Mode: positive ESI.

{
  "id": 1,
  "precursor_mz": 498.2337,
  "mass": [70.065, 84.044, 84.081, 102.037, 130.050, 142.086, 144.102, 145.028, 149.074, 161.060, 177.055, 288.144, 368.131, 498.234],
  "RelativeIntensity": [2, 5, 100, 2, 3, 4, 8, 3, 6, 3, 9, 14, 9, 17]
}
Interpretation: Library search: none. No formula scored well. Small ions: 144.102 C7H14NO2+, 84.081 C5H10N+. Retention 458 s.

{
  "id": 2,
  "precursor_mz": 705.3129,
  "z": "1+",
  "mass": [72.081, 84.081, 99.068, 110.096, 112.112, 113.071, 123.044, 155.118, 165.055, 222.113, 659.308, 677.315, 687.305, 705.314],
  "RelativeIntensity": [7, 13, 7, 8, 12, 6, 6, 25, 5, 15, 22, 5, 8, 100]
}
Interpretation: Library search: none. Ranked ion formulas (unconfirmed): C37H45N4O10+ (100% of fragment height). Neutral losses: H2O to 687.305, CH2O2 to 659.308. Small ions: 155.118 C8H15N2O+, 113.071 C5H9N2O+, 112.112 C7H14N+, 110.096 C7H12N+, 84.081 C5H10N+, 72.081 C4H10N+. Retention 452 s.

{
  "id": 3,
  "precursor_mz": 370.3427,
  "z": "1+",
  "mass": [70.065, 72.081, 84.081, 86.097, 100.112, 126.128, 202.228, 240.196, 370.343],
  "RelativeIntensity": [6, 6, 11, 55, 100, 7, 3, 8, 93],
  "label": ["C4H8N+", "C4H10N+", "C5H10N+", "C5H12N+", "C6H14N+", "C8H16N+", "", "C14H26NO2+", "precursor"]
}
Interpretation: Likely formula C21H43N3O2 ([M+H]+, ion C21H44N3O2+). Likely class: Fatty Acyls. Retention 456 s.

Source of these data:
Sample origin: Solanum lycopersicum
Instrument: Q Exactive
This injection: material: Roots; method: Scherzo column, positive ESI, Q Exactive; extract: methanol-water (1:1)
Study: Tomato Endophyte Positive Mode
Tags: Tomato, Endophyte
MassIVE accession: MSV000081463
